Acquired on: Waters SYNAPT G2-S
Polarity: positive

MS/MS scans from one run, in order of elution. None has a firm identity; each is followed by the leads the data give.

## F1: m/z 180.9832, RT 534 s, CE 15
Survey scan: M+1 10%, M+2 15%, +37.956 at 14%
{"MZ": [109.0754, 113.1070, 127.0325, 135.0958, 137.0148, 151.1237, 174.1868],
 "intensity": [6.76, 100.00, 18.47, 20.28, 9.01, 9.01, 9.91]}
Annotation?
No annotation.

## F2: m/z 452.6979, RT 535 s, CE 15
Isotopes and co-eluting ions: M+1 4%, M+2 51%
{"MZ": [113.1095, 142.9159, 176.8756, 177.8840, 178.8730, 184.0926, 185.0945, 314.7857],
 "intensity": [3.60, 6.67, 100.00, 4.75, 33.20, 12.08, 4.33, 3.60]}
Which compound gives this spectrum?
Likely inorganic or metal-containing ion.

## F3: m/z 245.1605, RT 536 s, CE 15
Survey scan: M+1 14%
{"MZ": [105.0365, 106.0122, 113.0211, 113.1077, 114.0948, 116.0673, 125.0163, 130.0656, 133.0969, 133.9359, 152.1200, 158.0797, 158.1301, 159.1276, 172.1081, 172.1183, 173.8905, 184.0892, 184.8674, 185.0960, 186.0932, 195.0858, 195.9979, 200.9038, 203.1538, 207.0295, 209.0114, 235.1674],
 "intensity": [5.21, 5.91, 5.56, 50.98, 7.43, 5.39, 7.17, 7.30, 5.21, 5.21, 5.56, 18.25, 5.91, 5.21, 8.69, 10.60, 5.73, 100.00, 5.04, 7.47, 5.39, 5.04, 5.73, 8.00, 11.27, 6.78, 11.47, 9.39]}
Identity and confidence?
Low-mass fragments fit 133.0969 C5H13N2O2+, 113.1077 C6H13N2+.

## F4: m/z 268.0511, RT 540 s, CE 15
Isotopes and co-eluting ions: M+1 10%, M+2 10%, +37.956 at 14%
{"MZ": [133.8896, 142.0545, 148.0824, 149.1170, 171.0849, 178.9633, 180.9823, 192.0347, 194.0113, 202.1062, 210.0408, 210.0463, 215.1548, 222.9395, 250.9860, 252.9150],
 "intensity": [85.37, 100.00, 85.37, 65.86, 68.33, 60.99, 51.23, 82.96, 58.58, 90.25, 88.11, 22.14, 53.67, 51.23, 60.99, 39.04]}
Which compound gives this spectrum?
The ion is C9H15KN3O2S+. This ion alone may not settle the call. Much of the strong signal is not assigned to this ion.

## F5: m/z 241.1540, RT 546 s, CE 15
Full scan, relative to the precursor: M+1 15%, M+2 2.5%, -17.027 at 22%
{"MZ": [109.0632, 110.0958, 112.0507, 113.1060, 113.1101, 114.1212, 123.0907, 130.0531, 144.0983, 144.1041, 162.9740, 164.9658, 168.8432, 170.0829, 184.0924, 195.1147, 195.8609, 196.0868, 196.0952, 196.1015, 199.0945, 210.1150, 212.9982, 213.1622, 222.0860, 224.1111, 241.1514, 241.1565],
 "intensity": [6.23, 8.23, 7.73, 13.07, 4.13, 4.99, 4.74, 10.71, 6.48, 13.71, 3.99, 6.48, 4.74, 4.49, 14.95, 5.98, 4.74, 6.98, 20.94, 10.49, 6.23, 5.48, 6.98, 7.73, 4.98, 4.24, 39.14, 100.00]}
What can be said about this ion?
Tentative composition C12H21N2O3+. This scan alone may not settle the call.

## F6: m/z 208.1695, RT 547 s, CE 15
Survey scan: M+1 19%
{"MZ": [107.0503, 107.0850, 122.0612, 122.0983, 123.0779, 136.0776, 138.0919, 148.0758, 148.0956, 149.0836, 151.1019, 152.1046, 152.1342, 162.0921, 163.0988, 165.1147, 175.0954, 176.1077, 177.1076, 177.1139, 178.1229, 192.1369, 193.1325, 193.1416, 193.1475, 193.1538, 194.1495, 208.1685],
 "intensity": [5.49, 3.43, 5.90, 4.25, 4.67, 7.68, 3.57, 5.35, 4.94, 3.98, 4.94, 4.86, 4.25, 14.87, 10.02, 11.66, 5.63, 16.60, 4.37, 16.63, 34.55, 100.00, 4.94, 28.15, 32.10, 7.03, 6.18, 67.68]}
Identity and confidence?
Tentative composition C13H22NO+. This scan alone may not settle the call.

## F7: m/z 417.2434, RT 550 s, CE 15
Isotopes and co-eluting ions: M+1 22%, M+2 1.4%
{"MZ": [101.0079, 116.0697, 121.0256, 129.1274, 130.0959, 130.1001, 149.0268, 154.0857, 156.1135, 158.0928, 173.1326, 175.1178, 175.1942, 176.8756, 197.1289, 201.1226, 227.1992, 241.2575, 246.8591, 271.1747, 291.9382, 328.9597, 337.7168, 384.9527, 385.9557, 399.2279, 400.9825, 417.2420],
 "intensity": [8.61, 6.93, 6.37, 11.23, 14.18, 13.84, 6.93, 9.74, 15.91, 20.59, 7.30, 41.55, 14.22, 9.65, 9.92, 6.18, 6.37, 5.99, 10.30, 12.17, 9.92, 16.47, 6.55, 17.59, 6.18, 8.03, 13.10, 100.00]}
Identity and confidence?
Low-mass fragments fit 173.1326 C13H17+, 116.0697 C5H10NO2+.

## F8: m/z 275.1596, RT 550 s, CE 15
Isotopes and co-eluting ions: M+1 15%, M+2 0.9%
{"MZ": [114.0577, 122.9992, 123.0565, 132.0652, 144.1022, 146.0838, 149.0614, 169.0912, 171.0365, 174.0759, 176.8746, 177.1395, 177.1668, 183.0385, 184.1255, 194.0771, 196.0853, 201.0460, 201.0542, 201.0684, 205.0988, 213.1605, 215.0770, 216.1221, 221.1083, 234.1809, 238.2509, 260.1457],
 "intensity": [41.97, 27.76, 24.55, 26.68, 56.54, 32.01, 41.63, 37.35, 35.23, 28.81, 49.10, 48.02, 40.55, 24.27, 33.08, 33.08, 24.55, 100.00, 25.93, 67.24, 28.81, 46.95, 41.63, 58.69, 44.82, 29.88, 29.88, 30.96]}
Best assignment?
Low-mass fragments fit 132.0652 C5H10NO3+.

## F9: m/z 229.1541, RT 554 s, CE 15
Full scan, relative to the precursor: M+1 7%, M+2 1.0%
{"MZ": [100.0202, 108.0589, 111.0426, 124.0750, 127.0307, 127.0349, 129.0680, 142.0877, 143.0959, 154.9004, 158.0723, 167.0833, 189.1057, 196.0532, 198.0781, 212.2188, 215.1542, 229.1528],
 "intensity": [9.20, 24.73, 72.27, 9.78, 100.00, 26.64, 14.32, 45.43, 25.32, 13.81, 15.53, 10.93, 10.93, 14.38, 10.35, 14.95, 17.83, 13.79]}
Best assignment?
Tentative composition C11H21N2O3+. This spectrum alone may not be enough to confirm it. Much of the strong signal is not assigned to this ion.

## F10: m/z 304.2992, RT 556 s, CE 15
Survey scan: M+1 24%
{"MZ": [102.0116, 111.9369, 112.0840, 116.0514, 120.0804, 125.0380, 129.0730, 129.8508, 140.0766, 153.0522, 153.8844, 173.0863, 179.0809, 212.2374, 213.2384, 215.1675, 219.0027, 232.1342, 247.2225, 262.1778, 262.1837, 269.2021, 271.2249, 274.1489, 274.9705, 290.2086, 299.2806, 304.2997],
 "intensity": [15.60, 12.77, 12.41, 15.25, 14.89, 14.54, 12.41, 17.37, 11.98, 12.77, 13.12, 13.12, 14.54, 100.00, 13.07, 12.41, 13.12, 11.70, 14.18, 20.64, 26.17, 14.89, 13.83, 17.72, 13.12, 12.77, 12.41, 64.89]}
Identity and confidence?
[M]+ of C21H38N; a weak lead is Benzododecinium, CCCCCCCCCCCC[N+](C)(C)Cc1ccccc1 or something close to it. Much of the strong signal is not assigned to this ion.

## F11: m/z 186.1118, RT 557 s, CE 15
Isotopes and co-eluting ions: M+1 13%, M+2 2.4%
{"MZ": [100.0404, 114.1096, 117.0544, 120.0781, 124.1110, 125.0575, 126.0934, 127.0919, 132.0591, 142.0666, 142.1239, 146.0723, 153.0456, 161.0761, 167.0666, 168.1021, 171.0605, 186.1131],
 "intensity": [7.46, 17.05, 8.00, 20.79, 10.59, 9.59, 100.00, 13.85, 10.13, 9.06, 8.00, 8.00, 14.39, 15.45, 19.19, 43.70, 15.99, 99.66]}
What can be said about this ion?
Tentative composition C9H16NO3+. Much of the strong signal is not assigned to this ion.

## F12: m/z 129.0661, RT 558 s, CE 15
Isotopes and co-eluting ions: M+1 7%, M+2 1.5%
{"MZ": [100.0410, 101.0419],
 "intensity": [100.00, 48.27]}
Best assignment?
Tentative composition C5H9N2O2+. This scan alone may not settle the call. Much of the strong signal is not assigned to this ion.

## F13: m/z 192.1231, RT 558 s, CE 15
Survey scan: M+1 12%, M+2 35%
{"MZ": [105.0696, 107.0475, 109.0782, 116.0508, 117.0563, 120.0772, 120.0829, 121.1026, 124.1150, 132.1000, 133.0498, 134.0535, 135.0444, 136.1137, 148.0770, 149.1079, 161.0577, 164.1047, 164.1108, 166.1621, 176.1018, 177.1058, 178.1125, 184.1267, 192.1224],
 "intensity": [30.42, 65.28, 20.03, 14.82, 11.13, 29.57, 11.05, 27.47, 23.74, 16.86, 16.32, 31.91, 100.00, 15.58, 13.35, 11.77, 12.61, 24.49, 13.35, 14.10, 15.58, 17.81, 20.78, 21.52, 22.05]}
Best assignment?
Neutral losses: C3H9N to 133.0498.

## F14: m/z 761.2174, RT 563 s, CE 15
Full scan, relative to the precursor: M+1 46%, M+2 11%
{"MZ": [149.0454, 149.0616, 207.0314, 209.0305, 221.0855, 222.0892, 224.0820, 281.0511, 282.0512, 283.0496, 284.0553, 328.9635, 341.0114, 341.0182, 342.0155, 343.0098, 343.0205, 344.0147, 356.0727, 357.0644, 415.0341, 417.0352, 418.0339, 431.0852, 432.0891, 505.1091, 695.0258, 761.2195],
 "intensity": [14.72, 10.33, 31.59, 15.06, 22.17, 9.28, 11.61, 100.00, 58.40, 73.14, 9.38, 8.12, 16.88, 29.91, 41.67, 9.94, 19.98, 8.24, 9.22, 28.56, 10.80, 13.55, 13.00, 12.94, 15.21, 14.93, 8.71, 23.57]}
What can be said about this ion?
Likely siloxane background ion.

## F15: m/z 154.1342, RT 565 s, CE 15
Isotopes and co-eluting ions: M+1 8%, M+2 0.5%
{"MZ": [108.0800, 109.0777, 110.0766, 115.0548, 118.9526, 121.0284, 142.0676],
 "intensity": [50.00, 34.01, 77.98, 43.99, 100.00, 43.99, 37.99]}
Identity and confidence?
Tentative composition C8H16N3+. This scan alone may not settle the call. Much of the strong signal is not assigned to this ion.

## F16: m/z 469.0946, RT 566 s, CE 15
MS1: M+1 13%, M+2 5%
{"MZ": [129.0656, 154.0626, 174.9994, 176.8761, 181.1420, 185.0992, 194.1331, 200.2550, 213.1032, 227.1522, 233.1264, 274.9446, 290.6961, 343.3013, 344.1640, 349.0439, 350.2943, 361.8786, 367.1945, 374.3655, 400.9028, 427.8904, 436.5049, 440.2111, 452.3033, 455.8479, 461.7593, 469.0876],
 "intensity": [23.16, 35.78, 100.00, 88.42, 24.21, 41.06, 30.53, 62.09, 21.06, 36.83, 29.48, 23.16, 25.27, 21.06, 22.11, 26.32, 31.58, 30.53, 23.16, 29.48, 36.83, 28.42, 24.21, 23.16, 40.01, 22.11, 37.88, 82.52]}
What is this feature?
Likely inorganic or metal-containing ion. This scan alone may not settle the call.

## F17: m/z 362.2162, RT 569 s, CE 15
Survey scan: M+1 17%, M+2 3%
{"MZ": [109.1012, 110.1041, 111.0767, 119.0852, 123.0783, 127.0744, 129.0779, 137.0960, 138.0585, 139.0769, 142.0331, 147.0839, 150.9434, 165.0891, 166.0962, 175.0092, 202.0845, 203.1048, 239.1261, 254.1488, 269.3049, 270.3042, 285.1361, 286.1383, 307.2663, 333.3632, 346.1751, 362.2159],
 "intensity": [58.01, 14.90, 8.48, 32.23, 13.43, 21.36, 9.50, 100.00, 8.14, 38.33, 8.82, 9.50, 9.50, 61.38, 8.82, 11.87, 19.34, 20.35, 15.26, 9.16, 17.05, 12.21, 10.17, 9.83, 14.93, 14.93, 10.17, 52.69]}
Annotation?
Low-mass fragments fit 119.0852 C9H11+, 109.1012 C8H13+.

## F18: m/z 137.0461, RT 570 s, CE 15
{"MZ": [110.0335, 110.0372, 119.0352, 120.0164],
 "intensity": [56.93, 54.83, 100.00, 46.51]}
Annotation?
[M+H]+ of C5H4N4O; a weak lead is Allopurinol, Oc1ncnc2n[nH]cc12 or something close to it.

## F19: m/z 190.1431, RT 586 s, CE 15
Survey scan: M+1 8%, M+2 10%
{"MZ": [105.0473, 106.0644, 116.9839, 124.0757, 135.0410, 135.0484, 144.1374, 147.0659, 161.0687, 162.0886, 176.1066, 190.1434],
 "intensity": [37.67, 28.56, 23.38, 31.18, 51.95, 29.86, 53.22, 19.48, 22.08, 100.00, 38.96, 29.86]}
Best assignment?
Tentative composition C9H20NO3+. Much of the strong signal is not assigned to this ion.
